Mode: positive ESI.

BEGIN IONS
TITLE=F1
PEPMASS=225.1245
84.0806 8 C5H10N+
97.9691 5
106.0636 6
107.0478 7
130.9988 5
134.0960 100 C9H12N+ (loss of C2H5NO3)
135.0992 13
161.1066 19 C10H13N2+ (loss of CH2O2 + H2O)
179.0013 9
END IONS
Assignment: Best ion formula, uncertain: C11H17N2O3+. RT = 73 s

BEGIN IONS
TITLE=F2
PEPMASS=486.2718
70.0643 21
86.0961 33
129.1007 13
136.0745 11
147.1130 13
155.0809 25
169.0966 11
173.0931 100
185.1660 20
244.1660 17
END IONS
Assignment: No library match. Formula: undetermined. By mass alone: 147.1130 C6H15N2O2+, 86.0961 C5H12N+, 70.0643 C4H8N+. RT = 166 s

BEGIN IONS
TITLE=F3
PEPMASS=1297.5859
109.0281 10 C6H5O2+
169.0504 39 C8H9O4+
170.0518 6
211.0616 5 C10H11O5+
331.1030 11 C14H19O9+
439.3539 7 C28H48NaO2+
835.4413 9 C42H68NaO15+
836.4442 5 C40H68O18+•
959.4868 6
1297.5839 100 C61H94NaO28+ precursor
END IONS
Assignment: [M+Na]+ of C61H94O28; a weak lead is Soyasaponin Af, CC(=O)OCC1OC(OC2C(O)COC(OC3C(O)C(C)(C)CC4C5=CCC6C7(C)CCC(OC8OC(C(=O)O)C(O)C(O)C8OC8OC(CO)C(O)C(O)C8O)C(C)(CO)C7CCC6(C)C5(C)CCC43C)C2O)C(OC(C)=O)C(OC(C)=O)C1OC(C)=O or something close to it. RT = 303 s.
Possible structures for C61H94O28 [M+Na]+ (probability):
  Soyasaponin Af, CC(=O)OCC1OC(OC2C(O)COC(OC3C(O)C(C)(C)CC4C5=CCC6C7(C)CCC(OC8OC(C(=O)O)C(O)C(O)C8OC8OC(CO)C(O)C(O)C8O)C(C)(CO)C7CCC6(C)C5(C)CCC43C)C2O)C(OC(C)=O)C(OC(C)=O)C1OC(C)=O, p=0.70
  other, p=0.30

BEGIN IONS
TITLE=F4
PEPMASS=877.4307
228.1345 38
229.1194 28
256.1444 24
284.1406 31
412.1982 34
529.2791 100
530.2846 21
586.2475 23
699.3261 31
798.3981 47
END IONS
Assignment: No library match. Formula: undetermined. RT = 247 s

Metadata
Sample origin: Acinonyx jubatus
MS platform: maXis
Study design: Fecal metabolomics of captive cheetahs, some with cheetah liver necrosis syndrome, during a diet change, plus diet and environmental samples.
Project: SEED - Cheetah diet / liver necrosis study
